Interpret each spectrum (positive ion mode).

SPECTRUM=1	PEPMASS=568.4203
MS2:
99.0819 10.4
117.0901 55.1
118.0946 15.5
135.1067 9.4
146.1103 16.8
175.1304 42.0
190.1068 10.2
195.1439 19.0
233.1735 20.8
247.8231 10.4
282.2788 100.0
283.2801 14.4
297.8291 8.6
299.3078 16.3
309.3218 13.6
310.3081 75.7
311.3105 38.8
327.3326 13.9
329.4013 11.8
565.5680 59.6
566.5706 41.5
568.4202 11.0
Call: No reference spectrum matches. No confident formula. Observed at 538 s.

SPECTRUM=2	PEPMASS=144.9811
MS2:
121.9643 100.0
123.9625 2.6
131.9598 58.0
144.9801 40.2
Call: Likely inorganic or metal-containing ion. Observed at 540 s.

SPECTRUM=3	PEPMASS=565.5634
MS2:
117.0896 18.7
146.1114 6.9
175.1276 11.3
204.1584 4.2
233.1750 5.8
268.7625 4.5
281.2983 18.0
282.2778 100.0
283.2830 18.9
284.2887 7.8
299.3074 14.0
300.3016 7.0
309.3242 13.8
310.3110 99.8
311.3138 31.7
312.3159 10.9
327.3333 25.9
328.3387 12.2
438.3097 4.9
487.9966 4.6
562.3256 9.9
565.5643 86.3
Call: Ion formula probably C36H73N2O2+. This scan alone may not settle the call. Observed at 541 s.
Assigned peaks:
565.5643 C36H73N2O2+ precursor
310.3110 C20H40NO+
309.3242 C20H41N2+
282.2778 C18H36NO+
Structure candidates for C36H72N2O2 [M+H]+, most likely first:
N-[2-(hexadecanoylamino)ethyl]octadecanamide, CCCCCCCCCCCCCCCCCC(=O)NCCNC(=O)CCCCCCCCCCCCCCC 24%
N-[4-(hexadecanoylamino)butyl]hexadecanamide, CCCCCCCCCCCCCCCC(=O)NCCCCNC(=O)CCCCCCCCCCCCCCC 7%
2-[1-(octadecanoylamino)ethyl]hexadecanamide, CCCCCCCCCCCCCCCCCC(=O)NC(C)C(CCCCCCCCCCCCCC)C(N)=O 3%
not listed 66%

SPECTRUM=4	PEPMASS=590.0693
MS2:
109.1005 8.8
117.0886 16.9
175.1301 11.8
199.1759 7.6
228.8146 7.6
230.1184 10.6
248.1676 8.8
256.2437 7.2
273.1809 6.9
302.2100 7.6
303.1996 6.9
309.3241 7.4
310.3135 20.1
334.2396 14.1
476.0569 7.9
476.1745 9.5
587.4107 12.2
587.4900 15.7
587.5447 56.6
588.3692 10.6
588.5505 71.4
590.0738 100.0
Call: Likely inorganic or metal-containing ion. This scan alone may not settle the call. Observed at 542 s.

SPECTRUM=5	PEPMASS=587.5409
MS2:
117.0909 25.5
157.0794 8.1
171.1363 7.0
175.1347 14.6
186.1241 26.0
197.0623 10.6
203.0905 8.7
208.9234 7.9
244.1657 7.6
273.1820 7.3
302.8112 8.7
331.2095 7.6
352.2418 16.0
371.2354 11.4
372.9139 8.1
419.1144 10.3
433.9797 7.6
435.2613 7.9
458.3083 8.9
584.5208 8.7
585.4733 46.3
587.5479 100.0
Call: Ion formula probably C35H72NO5+. What was isolated is the M+1 isotope of that ion. Observed at 542 s.

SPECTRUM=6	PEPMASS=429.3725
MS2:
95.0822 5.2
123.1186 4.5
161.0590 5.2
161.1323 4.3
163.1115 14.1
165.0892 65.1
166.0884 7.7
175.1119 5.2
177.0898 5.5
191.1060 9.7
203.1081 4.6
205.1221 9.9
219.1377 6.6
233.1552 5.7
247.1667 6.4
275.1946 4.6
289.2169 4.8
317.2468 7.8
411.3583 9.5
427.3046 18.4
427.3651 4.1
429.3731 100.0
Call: Composition C29H49O2+; not identified further. Observed at 546 s.

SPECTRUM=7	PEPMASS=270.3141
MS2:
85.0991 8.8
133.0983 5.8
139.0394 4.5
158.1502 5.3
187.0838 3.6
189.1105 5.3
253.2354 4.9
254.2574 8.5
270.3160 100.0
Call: Ion formula probably C18H40N+. This scan alone may not settle the call. Observed at 548 s.

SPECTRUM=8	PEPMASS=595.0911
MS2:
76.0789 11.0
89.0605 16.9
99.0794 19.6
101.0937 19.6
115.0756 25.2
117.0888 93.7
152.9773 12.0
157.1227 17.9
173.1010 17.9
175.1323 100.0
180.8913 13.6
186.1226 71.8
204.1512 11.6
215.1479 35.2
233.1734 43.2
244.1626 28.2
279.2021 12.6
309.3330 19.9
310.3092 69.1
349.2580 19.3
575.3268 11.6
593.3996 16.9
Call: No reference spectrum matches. No confident formula. By mass alone: 157.1227 C9H17O2+, 115.0756 C6H11O2+, 89.0605 C4H9O2+. Possible markers: 89.0605 (polyethylene glycol unit). Observed at 549 s.

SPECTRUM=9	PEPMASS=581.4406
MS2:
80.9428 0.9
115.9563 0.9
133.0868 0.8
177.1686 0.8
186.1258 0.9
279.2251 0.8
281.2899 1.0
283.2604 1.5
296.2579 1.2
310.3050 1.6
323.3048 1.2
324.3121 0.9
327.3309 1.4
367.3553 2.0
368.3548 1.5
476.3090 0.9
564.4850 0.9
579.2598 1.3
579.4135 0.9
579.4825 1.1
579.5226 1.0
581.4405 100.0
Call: Ion formula probably C32H62NaO7+. Another ion of the same compound would help confirm this. Observed at 551 s.

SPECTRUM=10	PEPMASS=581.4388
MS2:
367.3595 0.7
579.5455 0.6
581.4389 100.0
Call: Ion formula probably C32H62NaO7+. Another ion of the same compound would help confirm this. Observed at 551 s.

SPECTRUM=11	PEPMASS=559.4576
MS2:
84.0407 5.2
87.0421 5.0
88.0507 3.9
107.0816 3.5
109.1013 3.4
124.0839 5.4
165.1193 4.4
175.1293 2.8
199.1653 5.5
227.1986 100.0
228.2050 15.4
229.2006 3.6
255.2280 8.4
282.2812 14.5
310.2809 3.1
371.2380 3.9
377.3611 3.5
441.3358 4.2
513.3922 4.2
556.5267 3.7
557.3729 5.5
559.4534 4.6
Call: Ion formula probably C32H63O7+. This scan alone may not settle the call. Observed at 553 s.

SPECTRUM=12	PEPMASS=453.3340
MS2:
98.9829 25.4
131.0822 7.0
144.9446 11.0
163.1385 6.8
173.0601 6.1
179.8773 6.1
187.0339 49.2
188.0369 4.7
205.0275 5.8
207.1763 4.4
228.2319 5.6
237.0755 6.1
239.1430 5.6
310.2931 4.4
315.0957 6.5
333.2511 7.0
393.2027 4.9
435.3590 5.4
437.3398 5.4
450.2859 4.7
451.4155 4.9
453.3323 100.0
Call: Composition C30H45O3+; not identified further. This scan alone may not settle the call. Observed at 553 s.

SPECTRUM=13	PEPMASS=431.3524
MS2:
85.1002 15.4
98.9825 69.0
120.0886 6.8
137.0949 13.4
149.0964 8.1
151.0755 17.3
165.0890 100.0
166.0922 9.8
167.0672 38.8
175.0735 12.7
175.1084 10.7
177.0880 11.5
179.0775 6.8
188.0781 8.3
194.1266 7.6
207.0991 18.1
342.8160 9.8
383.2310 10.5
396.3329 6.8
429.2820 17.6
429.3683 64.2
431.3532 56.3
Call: Ion formula probably C28H47O3+. This scan alone may not settle the call. Much of the strong signal is not assigned to this ion. Observed at 554 s.

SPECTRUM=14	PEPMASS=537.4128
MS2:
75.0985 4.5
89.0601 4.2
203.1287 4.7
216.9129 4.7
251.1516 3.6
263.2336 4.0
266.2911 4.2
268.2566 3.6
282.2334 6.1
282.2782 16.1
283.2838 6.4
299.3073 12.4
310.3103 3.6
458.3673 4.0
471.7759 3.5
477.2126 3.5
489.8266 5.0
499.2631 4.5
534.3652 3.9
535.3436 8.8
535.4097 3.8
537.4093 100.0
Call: Composition C30H58NaO6+; not identified further. Another ion of the same compound would help confirm this. Observed at 557 s.

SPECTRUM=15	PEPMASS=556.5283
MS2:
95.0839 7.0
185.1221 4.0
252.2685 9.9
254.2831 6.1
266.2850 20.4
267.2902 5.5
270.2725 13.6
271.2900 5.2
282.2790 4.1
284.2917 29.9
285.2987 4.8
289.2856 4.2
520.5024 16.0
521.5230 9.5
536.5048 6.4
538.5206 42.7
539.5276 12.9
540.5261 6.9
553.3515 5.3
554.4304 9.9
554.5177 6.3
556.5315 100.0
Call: Likely formula C34H69NO4 ([M+H]+, ion C34H70NO4+). Observed at 562 s.

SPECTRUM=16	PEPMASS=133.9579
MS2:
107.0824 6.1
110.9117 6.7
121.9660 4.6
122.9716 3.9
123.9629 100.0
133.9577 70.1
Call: Likely inorganic or metal-containing ion. Observed at 562 s.

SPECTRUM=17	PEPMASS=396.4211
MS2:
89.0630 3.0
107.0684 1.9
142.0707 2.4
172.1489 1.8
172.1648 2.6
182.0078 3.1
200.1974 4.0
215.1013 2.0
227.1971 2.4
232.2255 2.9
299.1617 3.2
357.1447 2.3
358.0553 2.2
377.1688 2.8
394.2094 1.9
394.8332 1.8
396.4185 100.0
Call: Ion formula probably C26H54NO+. This scan alone may not settle the call. Observed at 563 s.

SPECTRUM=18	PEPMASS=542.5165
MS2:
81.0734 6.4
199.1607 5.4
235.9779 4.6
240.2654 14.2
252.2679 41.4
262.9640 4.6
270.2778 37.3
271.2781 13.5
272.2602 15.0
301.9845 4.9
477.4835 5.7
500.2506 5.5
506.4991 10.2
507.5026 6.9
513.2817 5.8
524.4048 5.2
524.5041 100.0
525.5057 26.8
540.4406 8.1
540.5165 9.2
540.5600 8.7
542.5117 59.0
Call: Probably Cer 33:0;O3, C33H67NO4, as [M+H]+. This scan alone may not settle the call. Observed at 564 s.
Assigned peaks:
542.5117 C33H68NO4+ precursor
524.5041 C33H66NO3+ loss of H2O
270.2778 C17H36NO+
252.2679 C17H34N+

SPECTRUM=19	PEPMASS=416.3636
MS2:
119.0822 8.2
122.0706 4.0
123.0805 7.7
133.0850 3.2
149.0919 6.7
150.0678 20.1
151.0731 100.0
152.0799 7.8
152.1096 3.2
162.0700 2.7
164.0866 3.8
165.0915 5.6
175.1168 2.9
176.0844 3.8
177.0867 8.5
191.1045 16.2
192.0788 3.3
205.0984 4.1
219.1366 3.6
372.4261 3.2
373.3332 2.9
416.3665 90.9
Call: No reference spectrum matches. No confident formula. By mass alone: 165.0915 C10H13O2+, 123.0805 C8H11O+. Observed at 565 s.

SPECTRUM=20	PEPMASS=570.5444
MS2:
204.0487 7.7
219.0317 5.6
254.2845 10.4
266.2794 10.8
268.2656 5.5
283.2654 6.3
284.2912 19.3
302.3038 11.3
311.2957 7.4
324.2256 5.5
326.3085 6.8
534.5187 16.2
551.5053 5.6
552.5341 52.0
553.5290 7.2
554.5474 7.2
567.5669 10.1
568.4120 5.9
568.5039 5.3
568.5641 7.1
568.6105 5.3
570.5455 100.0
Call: Likely formula C35H71NO4 ([M+H]+, ion C35H72NO4+). Observed at 574 s.

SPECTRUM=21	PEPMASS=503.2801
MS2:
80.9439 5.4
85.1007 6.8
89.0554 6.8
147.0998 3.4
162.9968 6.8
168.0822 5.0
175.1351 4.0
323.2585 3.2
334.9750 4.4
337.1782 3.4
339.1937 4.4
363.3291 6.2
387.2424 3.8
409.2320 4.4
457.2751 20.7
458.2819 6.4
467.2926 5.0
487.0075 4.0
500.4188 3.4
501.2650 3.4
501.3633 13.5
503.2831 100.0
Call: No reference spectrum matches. No confident formula. Losses from the precursor: CH2O2 to 457.2751. By mass alone: 85.1007 C6H13+. Observed at 577 s.

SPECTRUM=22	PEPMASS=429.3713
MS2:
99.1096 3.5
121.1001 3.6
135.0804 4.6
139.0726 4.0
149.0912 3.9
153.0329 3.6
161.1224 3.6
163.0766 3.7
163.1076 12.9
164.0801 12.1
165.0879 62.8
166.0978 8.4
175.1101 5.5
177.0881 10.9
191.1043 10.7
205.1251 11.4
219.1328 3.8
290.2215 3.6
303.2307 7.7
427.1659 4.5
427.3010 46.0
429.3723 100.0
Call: Composition C29H49O2+; not identified further. This scan alone may not settle the call. Much of the strong signal is not assigned to this ion. Observed at 581 s.

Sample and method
Source: Homo sapiens
MS platform: maXis impact HD
Study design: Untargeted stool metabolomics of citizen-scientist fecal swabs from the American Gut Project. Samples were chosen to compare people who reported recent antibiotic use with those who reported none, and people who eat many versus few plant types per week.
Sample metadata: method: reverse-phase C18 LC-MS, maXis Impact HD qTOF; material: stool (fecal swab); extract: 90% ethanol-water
Dataset: American Gut Phase 1 - Metabolomics
Keywords: human, stool, fecal, metabolome
Repository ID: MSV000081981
